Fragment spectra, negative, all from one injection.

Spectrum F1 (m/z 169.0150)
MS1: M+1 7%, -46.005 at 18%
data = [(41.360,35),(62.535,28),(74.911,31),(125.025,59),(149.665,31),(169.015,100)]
The ion is C7H5O5-. It comes off at 189 s. Energy setting: 30.

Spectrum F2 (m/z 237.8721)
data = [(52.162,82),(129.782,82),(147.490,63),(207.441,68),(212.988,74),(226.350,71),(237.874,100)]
Reads as inorganic or metal-containing ion. A better scan would help confirm this. It comes off at 185 s. Energy setting: 30.

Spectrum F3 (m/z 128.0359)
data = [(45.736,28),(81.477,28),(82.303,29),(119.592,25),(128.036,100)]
The ion is C5H6NO3-. A better scan would help confirm this. Much of the strong signal is not assigned to this ion. It comes off at 186 s. Energy setting: 30.

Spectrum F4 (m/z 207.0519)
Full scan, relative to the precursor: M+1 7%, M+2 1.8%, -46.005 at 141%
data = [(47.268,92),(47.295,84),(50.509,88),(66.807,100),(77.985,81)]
The ion is C7H11O7-. A better scan would help confirm this. Much of the strong signal is not assigned to this ion. It comes off at 190 s. Energy setting: 30.

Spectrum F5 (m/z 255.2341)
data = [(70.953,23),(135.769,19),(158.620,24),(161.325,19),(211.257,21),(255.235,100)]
The ion is C16H31O2-. A better scan would help confirm this. Much of the strong signal is not assigned to this ion. The spectrum may be mixed. It comes off at 186 s. Energy setting: 30.

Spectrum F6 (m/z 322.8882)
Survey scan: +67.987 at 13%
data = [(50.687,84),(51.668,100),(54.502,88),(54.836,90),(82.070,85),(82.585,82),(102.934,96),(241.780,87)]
Reads as inorganic or metal-containing ion. A better scan would help confirm this. It comes off at 189 s. Energy setting: 30.

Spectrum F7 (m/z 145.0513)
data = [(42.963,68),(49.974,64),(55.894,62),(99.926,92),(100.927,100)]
Ion formula probably C6H9O4-. Much of the strong signal is not assigned to this ion. The spectrum may be mixed. It comes off at 188 s. Energy setting: 30.

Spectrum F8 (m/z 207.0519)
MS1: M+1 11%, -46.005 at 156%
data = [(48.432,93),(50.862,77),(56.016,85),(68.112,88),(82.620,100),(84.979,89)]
The ion is C7H11O7-. A better scan would help confirm this. Much of the strong signal is not assigned to this ion. It comes off at 186 s. Energy setting: 30.

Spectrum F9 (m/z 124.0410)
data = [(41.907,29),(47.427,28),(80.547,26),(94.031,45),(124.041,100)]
The ion is C6H6NO2-. A better scan would help confirm this. It comes off at 189 s. Energy setting: 30.

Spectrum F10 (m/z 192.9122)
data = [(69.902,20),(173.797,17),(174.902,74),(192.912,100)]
Reads as inorganic or metal-containing ion. A better scan would help confirm this. It comes off at 186 s. Energy setting: 30.

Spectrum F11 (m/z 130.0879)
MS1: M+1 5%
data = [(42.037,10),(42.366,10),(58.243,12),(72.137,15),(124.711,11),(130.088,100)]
The ion is C6H12NO2-. A better scan would help confirm this. It comes off at 188 s. Energy setting: 30.

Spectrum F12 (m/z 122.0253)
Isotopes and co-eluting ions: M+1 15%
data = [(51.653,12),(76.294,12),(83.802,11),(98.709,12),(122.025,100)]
The ion is C6H4NO2-. A better scan would help confirm this. It comes off at 187 s. Energy setting: 30.

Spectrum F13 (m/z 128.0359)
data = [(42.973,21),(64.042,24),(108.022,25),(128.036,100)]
Ion formula probably C5H6NO3-. It comes off at 190 s. Energy setting: 30.

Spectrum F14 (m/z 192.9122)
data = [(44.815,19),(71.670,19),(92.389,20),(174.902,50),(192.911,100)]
Reads as inorganic or metal-containing ion. A better scan would help confirm this. It comes off at 191 s. Energy setting: 30.

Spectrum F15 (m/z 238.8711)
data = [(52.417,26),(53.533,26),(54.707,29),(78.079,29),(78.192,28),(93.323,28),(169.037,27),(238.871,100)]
Reads as inorganic or metal-containing ion. A better scan would help confirm this. The spectrum may be mixed. It comes off at 189 s. Energy setting: 30.

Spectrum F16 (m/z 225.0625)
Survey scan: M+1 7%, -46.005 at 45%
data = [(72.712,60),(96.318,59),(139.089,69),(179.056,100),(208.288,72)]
The ion is C7H13O8-. This ion alone may not settle the call. Much of the strong signal is not assigned to this ion. It comes off at 187 s. Energy setting: 30.

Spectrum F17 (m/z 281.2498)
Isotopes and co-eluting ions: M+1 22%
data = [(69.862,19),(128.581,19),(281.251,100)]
The ion is C18H33O2-. A better scan would help confirm this. It comes off at 187 s. Energy setting: 30.

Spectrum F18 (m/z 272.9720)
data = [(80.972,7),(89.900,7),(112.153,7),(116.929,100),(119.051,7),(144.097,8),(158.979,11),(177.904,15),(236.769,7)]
Reads as inorganic or metal-containing ion. The spectrum may be mixed. It comes off at 190 s. Energy setting: 30.

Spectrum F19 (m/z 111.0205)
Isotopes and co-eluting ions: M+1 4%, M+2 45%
data = [(41.999,45,"CNO- (C3H3NO lost)"),(64.260,14),(111.020,100,"C4H3N2O2- precursor")]
Ion C4H3N2O2-, likely [M-H]- of C4H4N2O2; structure open. A better scan would help confirm this. It comes off at 188 s. Energy setting: 30.
Ranked candidates for C4H4N2O2 [M-H]-: Uracil, O=c1cc[nH]c(=O)[nH]1 (39%); 4-hydroxy-1H-pyrimidin-6-one, O=c1cc(O)nc[nH]1 (4%); none of these (57%)

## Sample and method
Acquired on: Thermo Orbitrap Exploris 120
Preparation in this study: Milk culture extracted with methanol and methyl tert-butyl ether, filtered 0.22 um; reversed-phase UHPLC (HSS T3) on Orbitrap, full scan m/z 70-1050, positive and negative ESI; Compound Discoverer.
Method: negative ion mode
Group: psychrophile
Treatment: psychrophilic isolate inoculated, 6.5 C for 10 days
Material: sterilized milk culture
Strain: isolate A40
Dataset: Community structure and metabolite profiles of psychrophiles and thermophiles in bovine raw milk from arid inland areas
